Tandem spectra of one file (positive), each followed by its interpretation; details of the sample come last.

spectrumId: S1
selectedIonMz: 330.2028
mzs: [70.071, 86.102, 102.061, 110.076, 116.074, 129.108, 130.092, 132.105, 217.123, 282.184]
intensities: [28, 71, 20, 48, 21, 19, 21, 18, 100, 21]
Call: C15H28N3O5+; most likely C15H27N3O5 as [M+H]+. No structure assigned. Some main peaks are unassigned, so the spectrum may be mixed. Elutes at 2.5 min.

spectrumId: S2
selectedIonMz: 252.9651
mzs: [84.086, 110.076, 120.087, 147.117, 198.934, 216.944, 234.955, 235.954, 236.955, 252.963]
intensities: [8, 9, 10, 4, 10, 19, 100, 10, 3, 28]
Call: Reads as inorganic or metal-containing ion. Confidence 0.80. Elutes at 1.9 min.

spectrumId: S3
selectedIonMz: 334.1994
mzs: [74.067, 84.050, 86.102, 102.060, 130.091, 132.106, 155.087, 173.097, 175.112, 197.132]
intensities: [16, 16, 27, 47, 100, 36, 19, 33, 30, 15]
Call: Unknown. Elutes at 2.3 min.

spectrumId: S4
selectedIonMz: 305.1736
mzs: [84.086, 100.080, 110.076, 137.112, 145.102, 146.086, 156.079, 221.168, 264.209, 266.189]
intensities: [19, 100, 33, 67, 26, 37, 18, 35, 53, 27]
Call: Ion formula probably C13H25N2O6+. A better scan would help confirm this. Some main peaks are unassigned, so the spectrum may be mixed. Elutes at 2.3 min.

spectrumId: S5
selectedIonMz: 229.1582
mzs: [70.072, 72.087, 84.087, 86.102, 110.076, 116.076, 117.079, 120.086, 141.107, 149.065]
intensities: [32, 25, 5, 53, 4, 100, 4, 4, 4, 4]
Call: Ion formula probably C16H21O+. May be an in-source fragment. Some main peaks are unassigned, so the spectrum may be mixed. Elutes at 2.4 min.

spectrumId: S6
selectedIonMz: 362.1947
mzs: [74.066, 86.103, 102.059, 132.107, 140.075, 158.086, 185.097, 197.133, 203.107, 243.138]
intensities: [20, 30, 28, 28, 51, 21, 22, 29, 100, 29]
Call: C15H28N3O7+; most likely C15H27N3O7 as [M+H]+. No structure assigned. Elutes at 2.4 min.

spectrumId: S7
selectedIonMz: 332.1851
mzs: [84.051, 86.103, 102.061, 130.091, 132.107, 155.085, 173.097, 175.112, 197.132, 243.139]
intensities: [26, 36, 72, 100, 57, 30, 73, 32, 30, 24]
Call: C14H26N3O6+; most likely C14H25N3O6 as [M+H]+. No structure assigned. Some main peaks are unassigned, so the spectrum may be mixed. Elutes at 2.3 min.

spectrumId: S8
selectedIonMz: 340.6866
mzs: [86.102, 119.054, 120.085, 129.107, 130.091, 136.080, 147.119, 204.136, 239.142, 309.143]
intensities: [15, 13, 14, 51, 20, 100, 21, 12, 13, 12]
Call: Not annotated. Elutes at 2.4 min.

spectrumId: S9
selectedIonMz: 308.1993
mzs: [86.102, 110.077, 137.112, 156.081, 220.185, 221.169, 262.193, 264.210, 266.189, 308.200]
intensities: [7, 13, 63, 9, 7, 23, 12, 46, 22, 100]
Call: Ion formula probably C16H26N3O3+. A better scan would help confirm this. Elutes at 2.3 min.

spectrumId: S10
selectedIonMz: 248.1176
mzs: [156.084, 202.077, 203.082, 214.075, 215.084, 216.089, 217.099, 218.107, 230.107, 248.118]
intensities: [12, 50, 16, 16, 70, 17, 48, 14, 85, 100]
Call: Precursor loses H2O to 230.107, CH2O to 218.107, C2H6O to 202.077. Elutes at 2.5 min.

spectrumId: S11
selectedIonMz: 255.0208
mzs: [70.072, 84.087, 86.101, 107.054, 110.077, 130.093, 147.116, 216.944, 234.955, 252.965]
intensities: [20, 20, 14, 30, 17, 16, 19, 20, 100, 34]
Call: Reads as inorganic or metal-containing ion. Confidence 0.80. Elutes at 2.4 min.

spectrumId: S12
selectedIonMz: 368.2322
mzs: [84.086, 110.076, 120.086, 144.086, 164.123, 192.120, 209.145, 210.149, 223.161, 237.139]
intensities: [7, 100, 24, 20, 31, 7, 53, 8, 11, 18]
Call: The ion is C17H30N5O4+. Some main peaks are unassigned, so the spectrum may be mixed. Elutes at 2.0 min.

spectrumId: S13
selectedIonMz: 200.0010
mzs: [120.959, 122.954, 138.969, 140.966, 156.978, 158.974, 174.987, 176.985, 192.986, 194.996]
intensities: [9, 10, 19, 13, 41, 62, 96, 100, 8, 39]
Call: Reads as inorganic or metal-containing ion. Confidence 0.80. Elutes at 2.2 min.

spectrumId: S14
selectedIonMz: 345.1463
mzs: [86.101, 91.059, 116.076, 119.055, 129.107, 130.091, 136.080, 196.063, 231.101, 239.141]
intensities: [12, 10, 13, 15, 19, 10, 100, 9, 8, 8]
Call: Ion formula probably C18H21N2O5+. A better scan would help confirm this. Some main peaks are unassigned, so the spectrum may be mixed. Elutes at 2.3 min.

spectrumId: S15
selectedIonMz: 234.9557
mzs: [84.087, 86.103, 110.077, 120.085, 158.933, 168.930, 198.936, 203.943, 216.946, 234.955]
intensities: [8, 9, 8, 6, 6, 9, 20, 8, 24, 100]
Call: Reads as inorganic or metal-containing ion. Confidence 0.80. Elutes at 2.1 min.

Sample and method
Source: Mus musculus
Instrument: impact
Study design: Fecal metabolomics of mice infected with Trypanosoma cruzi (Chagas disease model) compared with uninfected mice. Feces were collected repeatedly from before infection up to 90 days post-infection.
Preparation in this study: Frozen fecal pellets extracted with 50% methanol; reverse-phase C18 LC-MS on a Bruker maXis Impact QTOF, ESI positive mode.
Treatment: Trypanosoma cruzi infection (CL+Luc)
Material: feces
Extract: 50% methanol
Method: LC-MS C18 positive ESI, maXis Impact
Latitude and longitude as deposited: 32.84 N, 117.26 W
Infection phase: post
Health: Chagas disease (infected)
Time: day 64 post-infection
